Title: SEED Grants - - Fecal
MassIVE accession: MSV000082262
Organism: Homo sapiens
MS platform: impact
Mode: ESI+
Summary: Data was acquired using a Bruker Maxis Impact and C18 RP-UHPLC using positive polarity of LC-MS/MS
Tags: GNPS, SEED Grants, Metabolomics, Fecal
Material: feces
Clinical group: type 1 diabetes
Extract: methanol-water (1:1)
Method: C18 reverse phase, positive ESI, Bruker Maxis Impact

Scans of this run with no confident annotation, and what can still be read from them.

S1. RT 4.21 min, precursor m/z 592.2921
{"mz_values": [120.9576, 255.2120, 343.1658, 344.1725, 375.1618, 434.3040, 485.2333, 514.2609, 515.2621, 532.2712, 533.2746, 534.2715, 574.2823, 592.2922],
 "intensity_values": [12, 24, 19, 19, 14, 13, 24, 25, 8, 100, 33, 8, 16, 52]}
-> C29H47NNaO8S+; most likely C29H47NO8S as [M+Na]+. No structure assigned. Confidence 0.83.

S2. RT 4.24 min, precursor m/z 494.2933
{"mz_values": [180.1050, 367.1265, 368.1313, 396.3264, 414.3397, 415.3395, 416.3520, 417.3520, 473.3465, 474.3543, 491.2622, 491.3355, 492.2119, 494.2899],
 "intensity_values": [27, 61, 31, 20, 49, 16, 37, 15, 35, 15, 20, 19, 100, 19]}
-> Best ion formula, uncertain: C27H44NO5S+. A better scan would help confirm this. Much of the strong signal is not assigned to this ion.

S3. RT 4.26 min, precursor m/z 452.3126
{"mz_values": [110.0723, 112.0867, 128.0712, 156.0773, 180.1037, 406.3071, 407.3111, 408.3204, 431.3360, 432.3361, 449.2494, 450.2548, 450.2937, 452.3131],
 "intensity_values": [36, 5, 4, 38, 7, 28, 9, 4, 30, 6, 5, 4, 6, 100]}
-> C24H42N3O5+; most likely C24H41N3O5 as [M+H]+. No structure assigned. A better scan would help confirm this. Confidence 0.74.

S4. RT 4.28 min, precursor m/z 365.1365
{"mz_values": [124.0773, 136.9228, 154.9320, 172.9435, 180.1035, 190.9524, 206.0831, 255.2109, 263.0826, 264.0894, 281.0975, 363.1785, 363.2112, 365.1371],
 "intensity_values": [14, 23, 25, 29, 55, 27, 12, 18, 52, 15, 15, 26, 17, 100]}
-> Fragments with one fitting formula: 124.0773 C7H10NO+.

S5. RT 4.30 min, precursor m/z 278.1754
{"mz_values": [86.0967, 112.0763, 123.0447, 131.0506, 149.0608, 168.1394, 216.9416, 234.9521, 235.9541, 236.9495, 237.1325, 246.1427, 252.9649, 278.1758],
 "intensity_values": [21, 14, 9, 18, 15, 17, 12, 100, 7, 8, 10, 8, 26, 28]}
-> Best ion formula, uncertain: C16H24NO3+. Much of the strong signal is not assigned to this ion.

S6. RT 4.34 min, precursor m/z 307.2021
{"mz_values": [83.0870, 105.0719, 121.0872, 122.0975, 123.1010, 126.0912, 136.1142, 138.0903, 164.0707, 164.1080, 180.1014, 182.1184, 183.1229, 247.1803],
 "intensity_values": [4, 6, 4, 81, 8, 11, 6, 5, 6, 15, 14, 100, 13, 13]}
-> Best ion formula, uncertain: C17H27N2O3+. Confidence 0.51.

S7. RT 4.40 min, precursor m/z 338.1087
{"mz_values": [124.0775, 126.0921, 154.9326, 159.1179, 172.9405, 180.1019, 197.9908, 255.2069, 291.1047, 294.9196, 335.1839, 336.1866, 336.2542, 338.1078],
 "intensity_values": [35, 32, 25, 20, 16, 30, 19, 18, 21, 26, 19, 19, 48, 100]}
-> Fragments with one fitting formula: 159.1179 C12H15+, 124.0775 C7H10NO+.

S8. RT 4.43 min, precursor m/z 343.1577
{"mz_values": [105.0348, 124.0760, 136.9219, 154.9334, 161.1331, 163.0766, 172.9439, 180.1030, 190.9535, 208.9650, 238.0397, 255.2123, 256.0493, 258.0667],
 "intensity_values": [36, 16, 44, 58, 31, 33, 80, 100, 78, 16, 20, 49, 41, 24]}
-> Best ion formula, uncertain: C20H23O5+. A better scan would help confirm this. Much of the strong signal is not assigned to this ion.

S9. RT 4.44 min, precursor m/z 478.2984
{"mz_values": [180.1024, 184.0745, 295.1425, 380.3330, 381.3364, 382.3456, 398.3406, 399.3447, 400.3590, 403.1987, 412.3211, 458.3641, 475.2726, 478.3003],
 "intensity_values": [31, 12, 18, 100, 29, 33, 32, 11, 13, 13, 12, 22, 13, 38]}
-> Best ion formula, uncertain: C27H44NO4S+. Confidence 0.52.

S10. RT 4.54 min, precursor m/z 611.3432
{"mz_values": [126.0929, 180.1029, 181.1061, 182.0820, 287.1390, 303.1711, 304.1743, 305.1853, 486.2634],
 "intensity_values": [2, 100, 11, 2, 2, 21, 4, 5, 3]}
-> C33H47N4O7+; most likely C33H46N4O7 as [M+H]+. No structure assigned. Confidence 0.85.

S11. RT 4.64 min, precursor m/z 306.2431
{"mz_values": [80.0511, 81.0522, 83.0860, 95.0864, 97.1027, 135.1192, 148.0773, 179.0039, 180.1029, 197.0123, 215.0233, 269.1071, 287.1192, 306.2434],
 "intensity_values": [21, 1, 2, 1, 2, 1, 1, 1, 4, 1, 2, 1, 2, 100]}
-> Composition C19H32NO2+; not identified further. A better scan would help confirm this. Confidence 0.97.

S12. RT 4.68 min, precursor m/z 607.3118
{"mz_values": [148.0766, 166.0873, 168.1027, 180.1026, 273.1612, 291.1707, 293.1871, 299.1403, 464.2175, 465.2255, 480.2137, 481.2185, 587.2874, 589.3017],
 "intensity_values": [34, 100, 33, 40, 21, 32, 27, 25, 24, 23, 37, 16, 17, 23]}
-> C33H43N4O7+; most likely C33H42N4O7 as [M+H]+. No structure assigned. A better scan would help confirm this. Confidence 0.81.

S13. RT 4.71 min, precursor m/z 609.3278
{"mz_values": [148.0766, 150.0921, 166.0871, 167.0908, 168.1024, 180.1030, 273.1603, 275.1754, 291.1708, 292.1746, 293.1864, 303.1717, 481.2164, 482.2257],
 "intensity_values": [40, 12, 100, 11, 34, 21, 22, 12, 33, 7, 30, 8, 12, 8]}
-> Main product ions: 168.1024 C9H14NO2+, 166.0871 C9H12NO2+, 148.0766 C9H10NO+. C33H45N4O7+; most likely C33H44N4O7 as [M+H]+. No structure assigned. Class: Tetrapyrroles and derivatives. Confidence 0.85.
Structure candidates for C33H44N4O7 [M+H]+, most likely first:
- CCC1=C(C)C(Cc2[nH]c(Cc3[nH]c(CC4NC(=O)C(C)=C4CCO)c(C)c3CCC(=O)O)c(CCC(=O)O)c2C)NC1=O: 0.10
- other: 0.90

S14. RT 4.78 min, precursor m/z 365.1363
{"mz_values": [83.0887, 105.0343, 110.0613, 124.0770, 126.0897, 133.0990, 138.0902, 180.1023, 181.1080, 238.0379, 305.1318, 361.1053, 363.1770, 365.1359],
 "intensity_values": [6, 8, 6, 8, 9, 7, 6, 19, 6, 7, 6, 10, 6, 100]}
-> Composition C20H22NaO5+; not identified further. This ion alone may not settle the call.

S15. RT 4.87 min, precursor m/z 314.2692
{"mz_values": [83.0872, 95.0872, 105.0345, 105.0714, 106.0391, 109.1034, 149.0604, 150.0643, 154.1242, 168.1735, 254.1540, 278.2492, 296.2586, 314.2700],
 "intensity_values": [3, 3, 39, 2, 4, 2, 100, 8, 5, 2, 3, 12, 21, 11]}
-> Composition C18H36NO3+; not identified further.

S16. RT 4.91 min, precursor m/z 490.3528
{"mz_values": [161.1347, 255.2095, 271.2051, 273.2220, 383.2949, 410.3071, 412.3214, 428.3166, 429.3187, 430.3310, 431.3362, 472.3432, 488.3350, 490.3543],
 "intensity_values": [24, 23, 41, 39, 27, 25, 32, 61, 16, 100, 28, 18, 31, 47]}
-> C29H48NO5+; most likely C29H47NO5 as [M+H]+. No structure assigned. Confidence 0.88.
Structure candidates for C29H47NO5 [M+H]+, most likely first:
- CC(=O)OC1CC(CO)CNC12OC1CC3C4CCC5CC(O)CCC5(C)C4CCC3(C)C1C2C (in silico): 0.10
- CC(=O)OC1CCC2(C)C(CCC3C2CCC2(C)C3CC3OC4(NCC(CO)CC4O)C(C)C32)C1 (in silico): 0.03
- other: 0.87

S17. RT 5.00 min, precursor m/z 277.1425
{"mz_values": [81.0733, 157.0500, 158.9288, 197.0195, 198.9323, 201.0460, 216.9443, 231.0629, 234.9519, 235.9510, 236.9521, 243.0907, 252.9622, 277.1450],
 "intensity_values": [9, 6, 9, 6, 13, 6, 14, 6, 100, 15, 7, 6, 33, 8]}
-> Likely inorganic or metal-containing ion. Confidence 0.80.

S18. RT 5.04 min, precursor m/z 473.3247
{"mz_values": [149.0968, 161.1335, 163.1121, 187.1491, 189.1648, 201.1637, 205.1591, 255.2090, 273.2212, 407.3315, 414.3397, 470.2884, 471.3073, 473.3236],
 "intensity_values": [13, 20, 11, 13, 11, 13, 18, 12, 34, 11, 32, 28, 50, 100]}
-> Best ion formula, uncertain: C27H46NaO5+. This ion alone may not settle the call. Confidence 0.57.

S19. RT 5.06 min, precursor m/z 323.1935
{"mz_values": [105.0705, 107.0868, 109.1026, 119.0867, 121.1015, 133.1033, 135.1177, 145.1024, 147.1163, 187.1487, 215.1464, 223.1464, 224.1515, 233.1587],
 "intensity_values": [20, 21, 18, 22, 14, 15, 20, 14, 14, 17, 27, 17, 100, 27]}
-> Fragments with one fitting formula: 135.1177 C10H15+, 121.1015 C9H13+, 119.0867 C9H11+, 109.1026 C8H13+, 107.0868 C8H11+, 105.0705 C8H9+.

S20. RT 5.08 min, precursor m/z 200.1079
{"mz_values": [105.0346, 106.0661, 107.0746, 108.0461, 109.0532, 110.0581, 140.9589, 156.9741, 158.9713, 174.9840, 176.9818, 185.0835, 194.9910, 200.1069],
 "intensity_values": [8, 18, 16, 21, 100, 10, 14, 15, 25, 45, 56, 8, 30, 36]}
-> C13H14NO+; most likely C13H13NO as [M+H]+. No structure assigned. Much of the strong signal is not assigned to this ion.

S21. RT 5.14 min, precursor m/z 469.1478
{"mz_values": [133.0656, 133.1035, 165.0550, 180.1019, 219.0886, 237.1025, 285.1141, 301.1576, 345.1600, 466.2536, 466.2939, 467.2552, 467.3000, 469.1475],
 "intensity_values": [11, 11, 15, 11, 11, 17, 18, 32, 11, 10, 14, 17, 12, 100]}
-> Composition C23H26NaO9+; not identified further. A better scan would help confirm this.

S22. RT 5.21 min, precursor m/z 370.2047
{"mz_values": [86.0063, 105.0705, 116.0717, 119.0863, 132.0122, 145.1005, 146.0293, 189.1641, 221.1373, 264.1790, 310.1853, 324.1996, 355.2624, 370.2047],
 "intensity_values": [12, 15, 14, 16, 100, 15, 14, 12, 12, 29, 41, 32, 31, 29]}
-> Best ion formula, uncertain: C19H32NO4S+. Confidence 0.61.

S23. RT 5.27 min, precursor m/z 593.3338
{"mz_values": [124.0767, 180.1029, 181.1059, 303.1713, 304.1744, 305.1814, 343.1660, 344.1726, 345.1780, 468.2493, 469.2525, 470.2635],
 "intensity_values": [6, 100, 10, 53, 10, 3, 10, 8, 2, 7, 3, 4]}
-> Tentatively Urobilinogen, CCC1=C(C)C(Cc2[nH]c(Cc3[nH]c(CC4NC(=O)C(C)=C4CC)c(C)c3CCC(=O)O)c(CCC(=O)O)c2C)NC1=O (C33H44N4O6, [M+H]+). Class: Tetrapyrroles and derivatives. Confidence 0.65.
Structure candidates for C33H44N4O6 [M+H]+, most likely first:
- Urobilinogen, CCC1=C(C)C(Cc2[nH]c(Cc3[nH]c(CC4NC(=O)C(C)=C4CC)c(C)c3CCC(=O)O)c(CCC(=O)O)c2C)NC1=O: 0.65
- CCC1=C(C)C(Cc2[nH]c(Cc3[nH]c(CC4NC(=O)C(CC)=C4C)c(C)c3CCC(=O)O)c(CCC(=O)O)c2C)NC1=O: 0.06
- other: 0.29

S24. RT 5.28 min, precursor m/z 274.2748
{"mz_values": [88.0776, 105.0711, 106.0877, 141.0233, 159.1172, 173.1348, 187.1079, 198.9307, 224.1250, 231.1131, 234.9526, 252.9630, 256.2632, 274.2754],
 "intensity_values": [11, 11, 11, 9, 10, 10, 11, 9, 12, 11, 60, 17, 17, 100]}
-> Best ion formula, uncertain: C16H36NO2+.

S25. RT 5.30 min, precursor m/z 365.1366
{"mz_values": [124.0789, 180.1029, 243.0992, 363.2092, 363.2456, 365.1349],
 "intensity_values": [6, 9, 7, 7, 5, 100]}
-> Composition C20H22NaO5+; not identified further. This ion alone may not settle the call.

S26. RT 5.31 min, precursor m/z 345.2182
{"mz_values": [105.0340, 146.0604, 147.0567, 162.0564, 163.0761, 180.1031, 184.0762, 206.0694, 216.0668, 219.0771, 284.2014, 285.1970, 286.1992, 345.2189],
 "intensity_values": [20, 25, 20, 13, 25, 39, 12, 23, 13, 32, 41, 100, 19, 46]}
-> C20H29N2O3+; most likely C20H28N2O3 as [M+H]+. No structure assigned. A better scan would help confirm this. Confidence 0.80.

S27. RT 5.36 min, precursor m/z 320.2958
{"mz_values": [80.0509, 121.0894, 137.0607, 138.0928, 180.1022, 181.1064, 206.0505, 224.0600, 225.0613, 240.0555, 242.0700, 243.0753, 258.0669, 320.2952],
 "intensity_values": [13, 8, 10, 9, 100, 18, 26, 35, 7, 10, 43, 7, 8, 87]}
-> Best ion formula, uncertain: C21H38NO+. A better scan would help confirm this. Much of the strong signal is not assigned to this ion.

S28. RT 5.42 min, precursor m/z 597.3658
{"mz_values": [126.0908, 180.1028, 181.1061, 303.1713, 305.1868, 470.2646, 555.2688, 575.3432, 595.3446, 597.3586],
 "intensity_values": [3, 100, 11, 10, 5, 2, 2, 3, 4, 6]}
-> Peaks explained: 303.1713 C17H23N2O3+, 180.1028 C10H14NO2+. Tentatively Stercobilinogen, CCC1C(=O)NC(Cc2[nH]c(Cc3[nH]c(CC4NC(=O)C(C)C4CC)c(C)c3CCC(=O)O)c(CCC(=O)O)c2C)C1C (C33H48N4O6, [M+H]+). Class: Tetrapyrroles and derivatives. Confidence 0.70.
Structure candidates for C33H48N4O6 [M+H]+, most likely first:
- Stercobilinogen, CCC1C(=O)NC(Cc2[nH]c(Cc3[nH]c(CC4NC(=O)C(C)C4CC)c(C)c3CCC(=O)O)c(CCC(=O)O)c2C)C1C: 0.70
- other: 0.30

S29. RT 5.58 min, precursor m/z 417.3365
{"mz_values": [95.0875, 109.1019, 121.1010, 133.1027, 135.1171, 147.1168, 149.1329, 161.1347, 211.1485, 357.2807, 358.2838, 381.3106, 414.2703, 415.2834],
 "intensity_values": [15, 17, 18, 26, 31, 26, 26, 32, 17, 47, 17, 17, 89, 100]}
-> Composition C27H45O3+; not identified further.
